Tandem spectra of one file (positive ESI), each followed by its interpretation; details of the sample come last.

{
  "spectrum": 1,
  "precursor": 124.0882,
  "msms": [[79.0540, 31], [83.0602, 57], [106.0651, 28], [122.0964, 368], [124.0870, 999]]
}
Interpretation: Likely formula C6H9N3 ([M+H]+, ion C6H10N3+). Elutes at 1248 s.

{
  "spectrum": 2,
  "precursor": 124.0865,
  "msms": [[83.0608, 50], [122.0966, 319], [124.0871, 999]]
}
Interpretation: Ion formula probably C6H10N3+. Elutes at 1240 s.

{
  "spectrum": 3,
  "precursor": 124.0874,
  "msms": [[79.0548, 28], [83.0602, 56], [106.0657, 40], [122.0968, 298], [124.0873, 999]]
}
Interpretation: Ion formula probably C6H10N3+. A better scan would help confirm this. Elutes at 1252 s.

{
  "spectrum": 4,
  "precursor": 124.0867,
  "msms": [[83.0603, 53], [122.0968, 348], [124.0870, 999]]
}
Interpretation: Ion formula probably C6H10N3+. Elutes at 1199 s.

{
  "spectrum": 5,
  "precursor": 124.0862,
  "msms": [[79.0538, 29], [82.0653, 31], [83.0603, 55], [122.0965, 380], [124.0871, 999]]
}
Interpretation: Likely formula C6H9N3 ([M+H]+, ion C6H10N3+). Elutes at 1263 s.

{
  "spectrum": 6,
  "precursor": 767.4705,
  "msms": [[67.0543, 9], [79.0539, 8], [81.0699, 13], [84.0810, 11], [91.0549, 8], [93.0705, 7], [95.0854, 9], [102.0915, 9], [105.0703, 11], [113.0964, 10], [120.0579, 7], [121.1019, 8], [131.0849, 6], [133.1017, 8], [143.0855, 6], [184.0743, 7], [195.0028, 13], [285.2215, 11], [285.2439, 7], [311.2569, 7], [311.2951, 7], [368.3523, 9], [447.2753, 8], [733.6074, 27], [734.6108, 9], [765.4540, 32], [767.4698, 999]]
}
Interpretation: Low-mass fragments fit 143.0855 C11H11+, 133.1017 C10H13+, 121.1019 C9H13+, 113.0964 C7H13O+, 105.0703 C8H9+, 102.0915 C5H12NO+, 95.0854 C7H11+, 93.0705 C7H9+, 91.0549 C7H7+, 84.0810 C5H10N+, 81.0699 C6H9+, 79.0539 C6H7+, 67.0543 C5H7+. Possible markers: 91.0549 (benzyl or tropylium), 84.0810 (lysine or pipecolate immonium). Elutes at 1217 s.

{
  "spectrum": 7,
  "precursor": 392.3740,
  "msms": [[71.0857, 69, "C5H11+"], [85.1011, 107, "C6H13+"], [89.0598, 648], [99.1174, 42, "C7H15+"], [107.0708, 25], [113.1323, 33], [133.0859, 336], [151.0968, 999, "C6H15O4+"], [152.1001, 50], [169.1950, 39], [213.2212, 28], [257.2483, 28], [319.2849, 391, "C18H39O4+ loss of C4H11N"], [320.2877, 74]]
}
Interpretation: [M+NH4]+ of C22H46O4; a weak lead is 1-[2-[2-(2-hexoxyethoxy)ethoxy]ethoxy]decane, CCCCCCCCCCOCCOCCOCCOCCCCCC or something close to it. Class: Organooxygen compounds. (p = 0.51). Elutes at 1220 s.

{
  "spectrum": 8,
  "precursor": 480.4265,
  "msms": [[71.0860, 141, "C5H11+"], [73.0652, 33], [85.1013, 85, "C6H13+"], [89.0598, 788], [90.0627, 58], [99.1174, 79, "C7H15+"], [113.1324, 59, "C8H17+"], [133.0862, 868], [134.0902, 56], [151.0967, 74, "C6H15O4+"], [169.1951, 117, "C12H25+"], [177.1126, 288], [195.1237, 91, "C8H19O5+"], [213.2208, 115, "C14H29O+"], [221.1387, 41], [239.1494, 812, "C10H23O6+"], [240.1529, 72], [257.2479, 226, "C16H33O2+"], [258.2513, 47], [301.2739, 59], [352.2011, 58], [363.3109, 50, "C20H43O5+"], [407.3371, 999, "C22H47O6+ loss of C4H11N"], [408.3411, 261], [409.3452, 38], [480.4268, 62, "precursor"]]
}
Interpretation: [M+NH4]+ of C26H54O6; a weak lead is CCCCCCCCCCCCOCCOCCOCCOCCOCCOCCCC or something close to it. Class: Organooxygen compounds. (p = 0.51). Elutes at 1200 s.

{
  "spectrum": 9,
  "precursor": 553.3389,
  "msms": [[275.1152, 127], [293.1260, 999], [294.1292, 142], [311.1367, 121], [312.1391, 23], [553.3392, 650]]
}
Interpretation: Formula candidates: C31H45N4O5+ (score 0.14, explains 94%). Elutes at 1264 s.

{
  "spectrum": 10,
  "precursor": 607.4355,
  "msms": [[67.0542, 278, "C5H7+"], [79.0543, 395, "C6H7+"], [81.0700, 333, "C6H9+"], [91.0545, 577, "C7H7+"], [93.0701, 309, "C7H9+"], [95.0858, 225, "C7H11+"], [105.0703, 378, "C8H9+"], [107.0860, 161, "C8H11+"], [117.0703, 152, "C9H9+"], [119.0858, 248, "C9H11+"], [121.1013, 169, "C9H13+"], [129.0700, 162, "C10H9+"], [131.0857, 281, "C10H11+"], [133.1015, 337, "C10H13+"], [135.1169, 117, "C10H15+"], [145.1017, 187, "C11H13+"], [147.1172, 118, "C11H15+"], [159.1173, 135, "C12H15+"], [171.1171, 170, "C13H15+"], [197.1328, 129, "C15H17+"], [201.1639, 219, "C15H21+"], [213.1639, 120, "C16H21+"], [267.2111, 256, "C20H27+"], [285.2218, 347, "C20H29O+"], [305.2115, 999, "C19H29O3+"], [306.2148, 214], [359.2592, 208, "C23H35O3+"], [607.4361, 598, "precursor"]]
}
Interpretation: Ion formula probably C39H59O5+. Elutes at 1228 s.

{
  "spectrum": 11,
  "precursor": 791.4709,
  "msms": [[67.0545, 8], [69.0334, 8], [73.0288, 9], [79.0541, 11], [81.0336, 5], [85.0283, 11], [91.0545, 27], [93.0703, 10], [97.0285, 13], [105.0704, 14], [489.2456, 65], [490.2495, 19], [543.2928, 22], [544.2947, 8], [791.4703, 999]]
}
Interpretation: Low-mass fragments fit 105.0704 C8H9+, 97.0285 C5H5O2+, 93.0703 C7H9+, 91.0545 C7H7+, 85.0283 C4H5O2+, 81.0336 C5H5O+, 79.0541 C6H7+, 73.0288 C3H5O2+, 69.0334 C4H5O+, 67.0545 C5H7+. Possible markers: 91.0545 (benzyl or tropylium). Elutes at 1225 s.

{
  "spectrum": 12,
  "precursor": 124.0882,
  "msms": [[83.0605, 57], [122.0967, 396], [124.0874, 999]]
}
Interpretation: Ion formula probably C6H10N3+. Elutes at 1232 s.

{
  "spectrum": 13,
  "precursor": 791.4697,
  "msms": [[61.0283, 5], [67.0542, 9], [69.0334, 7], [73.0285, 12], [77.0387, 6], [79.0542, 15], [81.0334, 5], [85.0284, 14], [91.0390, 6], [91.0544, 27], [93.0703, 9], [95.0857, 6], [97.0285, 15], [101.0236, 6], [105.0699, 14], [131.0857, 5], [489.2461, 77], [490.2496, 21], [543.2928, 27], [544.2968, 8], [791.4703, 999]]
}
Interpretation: Low-mass fragments fit 131.0857 C10H11+, 105.0699 C8H9+, 101.0236 C4H5O3+, 97.0285 C5H5O2+, 95.0857 C7H11+, 93.0703 C7H9+, 91.0544 C7H7+, 91.0390 C3H7O3+, 85.0284 C4H5O2+, 81.0334 C5H5O+, 79.0542 C6H7+, 77.0387 C6H5+, 73.0285 C3H5O2+, 69.0334 C4H5O+, 67.0542 C5H7+, 61.0283 C2H5O2+. Possible markers: 91.0544 (benzyl or tropylium). Elutes at 1229 s.

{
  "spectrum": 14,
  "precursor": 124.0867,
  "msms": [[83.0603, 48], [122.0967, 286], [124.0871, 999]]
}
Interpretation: Ion formula probably C6H10N3+. Elutes at 1200 s.

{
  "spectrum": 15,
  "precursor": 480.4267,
  "msms": [[71.0855, 138, "C5H11+"], [85.1012, 131, "C6H13+"], [89.0598, 983], [90.0633, 40], [99.1173, 97, "C7H15+"], [111.1174, 34], [113.1324, 52, "C8H17+"], [117.0910, 43, "C6H13O2+"], [127.1492, 31], [133.0862, 882], [134.0894, 45], [151.0965, 75, "C6H15O4+"], [169.1953, 108, "C12H25+"], [177.1124, 321], [195.1232, 74, "C8H19O5+"], [213.2221, 118, "C14H29O+"], [221.1384, 75], [239.1494, 743, "C10H23O6+"], [240.1531, 81], [257.2481, 252, "C16H33O2+"], [258.2523, 38], [301.2736, 77], [319.2855, 29], [363.3109, 44, "C20H43O5+"], [407.3370, 999, "C22H47O6+ loss of C4H11N"], [408.3409, 240], [409.3431, 28], [480.4261, 43, "precursor"]]
}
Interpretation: [M+NH4]+ of C26H54O6; a weak lead is CCCCCCCCCCCCOCCOCCOCCOCCOCCOCCCC or something close to it. Class: Organooxygen compounds. (p = 0.51). Elutes at 1203 s.

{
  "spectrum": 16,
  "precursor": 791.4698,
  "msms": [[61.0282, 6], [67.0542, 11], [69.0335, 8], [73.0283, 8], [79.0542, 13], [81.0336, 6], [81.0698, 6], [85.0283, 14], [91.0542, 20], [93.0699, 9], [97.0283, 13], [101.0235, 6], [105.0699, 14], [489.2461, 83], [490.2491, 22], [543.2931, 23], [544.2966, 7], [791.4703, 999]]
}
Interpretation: Low-mass fragments fit 105.0699 C8H9+, 101.0235 C4H5O3+, 97.0283 C5H5O2+, 93.0699 C7H9+, 91.0542 C7H7+, 85.0283 C4H5O2+, 81.0698 C6H9+, 81.0336 C5H5O+, 79.0542 C6H7+, 73.0283 C3H5O2+, 69.0335 C4H5O+, 67.0542 C5H7+, 61.0282 C2H5O2+. Possible markers: 91.0542 (benzyl or tropylium). Elutes at 1226 s.

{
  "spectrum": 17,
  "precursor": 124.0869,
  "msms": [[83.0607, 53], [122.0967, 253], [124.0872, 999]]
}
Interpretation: Ion formula probably C6H10N3+. Elutes at 1249 s.

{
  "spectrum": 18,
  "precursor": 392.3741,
  "msms": [[71.0855, 73, "C5H11+"], [85.1012, 84, "C6H13+"], [89.0599, 747], [90.0631, 26], [99.1169, 52, "C7H15+"], [107.0706, 46, "C4H11O3+"], [113.1325, 41, "C8H17+"], [133.0863, 356], [134.0892, 30], [151.0967, 999, "C6H15O4+"], [152.1005, 51], [169.1956, 58, "C12H25+"], [213.2225, 22], [257.2474, 30], [319.2851, 342, "C18H39O4+ loss of C4H11N"], [320.2886, 65]]
}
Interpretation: [M+NH4]+ of C22H46O4; a weak lead is 1-[2-[2-(2-hexoxyethoxy)ethoxy]ethoxy]decane, CCCCCCCCCCOCCOCCOCCOCCCCCC or something close to it. Class: Organooxygen compounds. (p = 0.51). Elutes at 1223 s.

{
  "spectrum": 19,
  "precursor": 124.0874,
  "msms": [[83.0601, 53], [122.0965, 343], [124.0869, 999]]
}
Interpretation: Ion formula probably C6H10N3+. Elutes at 1260 s.

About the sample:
Sample origin: Pseudo-nitzschia multistriata
Acquired on: Bruker Daltonics maXis series
Preparation in this study: Cells filtered, lyophilized, sequentially extracted with dichloromethane, dichloromethane:methanol 1:1 and methanol; C18 UPLC, water/acetonitrile with formic acid, positive ESI, Bruker maXis QToF data-dependent MS/MS.
Sample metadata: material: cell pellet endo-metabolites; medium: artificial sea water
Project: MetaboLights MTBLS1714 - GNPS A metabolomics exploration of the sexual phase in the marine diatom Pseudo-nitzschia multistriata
Tags: GNPS Metabolomics MetaboLights
